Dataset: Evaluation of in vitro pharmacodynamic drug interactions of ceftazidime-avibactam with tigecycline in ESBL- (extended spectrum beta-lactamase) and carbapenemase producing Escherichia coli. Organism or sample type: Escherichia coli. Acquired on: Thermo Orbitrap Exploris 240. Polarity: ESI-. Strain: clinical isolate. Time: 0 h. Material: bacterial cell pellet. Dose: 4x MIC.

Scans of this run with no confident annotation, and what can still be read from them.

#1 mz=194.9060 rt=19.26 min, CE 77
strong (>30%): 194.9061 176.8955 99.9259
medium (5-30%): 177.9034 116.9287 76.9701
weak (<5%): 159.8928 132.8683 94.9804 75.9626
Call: Likely inorganic or metal-containing ion.

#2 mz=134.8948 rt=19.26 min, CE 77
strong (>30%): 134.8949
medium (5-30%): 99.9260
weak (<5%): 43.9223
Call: Likely inorganic or metal-containing ion. A better scan would help confirm this.

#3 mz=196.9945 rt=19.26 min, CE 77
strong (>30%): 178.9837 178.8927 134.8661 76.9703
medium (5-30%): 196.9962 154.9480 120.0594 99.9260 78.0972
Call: Likely inorganic or metal-containing ion. The spectrum may be mixed.

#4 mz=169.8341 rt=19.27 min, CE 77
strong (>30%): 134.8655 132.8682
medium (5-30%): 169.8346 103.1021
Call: Likely inorganic or metal-containing ion. A better scan would help confirm this.

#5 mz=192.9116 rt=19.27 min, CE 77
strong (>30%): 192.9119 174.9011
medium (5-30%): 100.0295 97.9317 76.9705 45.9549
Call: Likely inorganic or metal-containing ion. A better scan would help confirm this.

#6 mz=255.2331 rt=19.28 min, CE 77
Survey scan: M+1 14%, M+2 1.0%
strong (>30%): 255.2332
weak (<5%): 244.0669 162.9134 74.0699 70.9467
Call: Tentative composition C16H31O2-.

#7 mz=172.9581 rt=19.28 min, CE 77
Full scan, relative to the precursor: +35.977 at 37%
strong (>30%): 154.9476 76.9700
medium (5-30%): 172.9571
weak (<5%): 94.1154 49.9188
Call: Likely inorganic or metal-containing ion.

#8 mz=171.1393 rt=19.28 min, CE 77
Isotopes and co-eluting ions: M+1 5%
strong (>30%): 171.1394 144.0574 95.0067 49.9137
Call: Tentative composition C10H19O2-. Much of the strong signal is not assigned to this ion.

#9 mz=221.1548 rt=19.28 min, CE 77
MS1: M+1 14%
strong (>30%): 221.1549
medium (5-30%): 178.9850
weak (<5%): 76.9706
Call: Composition C14H21O2-; not identified further. A better scan would help confirm this.

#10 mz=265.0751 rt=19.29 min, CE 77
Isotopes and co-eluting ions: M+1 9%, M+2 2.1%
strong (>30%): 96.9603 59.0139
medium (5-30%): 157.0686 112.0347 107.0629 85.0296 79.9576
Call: Tentative composition C10H17O6S-. A better scan would help confirm this.

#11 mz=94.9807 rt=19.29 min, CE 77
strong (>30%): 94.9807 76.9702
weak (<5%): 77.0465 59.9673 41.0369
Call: Losses from the precursor: H2O to 76.9702. Composition CH3O3S-; not identified further. A better scan would help confirm this.
Structure candidates for CH4O3S [M-H]-, most likely first: C=S(=O)(O)O 0.07; Methanesulfonic acid, CS(=O)(=O)O 0.06; hydroxymethanesulfinic acid, O=S(O)CO 0.03; something else 0.84

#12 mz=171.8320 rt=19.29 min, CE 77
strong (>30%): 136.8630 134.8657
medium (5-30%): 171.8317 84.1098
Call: Likely inorganic or metal-containing ion. A better scan would help confirm this.

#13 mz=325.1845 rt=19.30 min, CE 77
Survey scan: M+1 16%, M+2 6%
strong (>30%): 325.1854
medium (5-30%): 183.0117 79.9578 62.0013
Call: Likely formula C18H30O3S ([M-H]-, ion C18H29O3S-). Class: Benzene and substituted derivatives.
Structure candidates for C18H30O3S [M-H]-, most likely first: 2-dodecylbenzenesulfonic acid, CCCCCCCCCCCCc1ccccc1S(=O)(=O)O 0.34; something else 0.66

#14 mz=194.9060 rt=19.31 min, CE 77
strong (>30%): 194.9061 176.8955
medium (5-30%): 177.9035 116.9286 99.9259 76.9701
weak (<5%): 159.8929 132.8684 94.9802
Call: Likely inorganic or metal-containing ion.

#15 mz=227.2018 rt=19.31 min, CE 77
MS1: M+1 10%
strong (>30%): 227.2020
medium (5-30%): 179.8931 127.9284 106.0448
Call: Tentative composition C14H27O2-.

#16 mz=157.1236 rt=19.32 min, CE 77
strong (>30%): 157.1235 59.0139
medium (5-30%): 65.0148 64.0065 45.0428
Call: Likely formula C9H18O2 ([M-H]-, ion C9H17O2-). The spectrum may be mixed.
Structure candidates for C9H18O2 [M-H]-, most likely first: Heptyl acetate, CCCCCCCOC(C)=O 0.28; something else 0.72
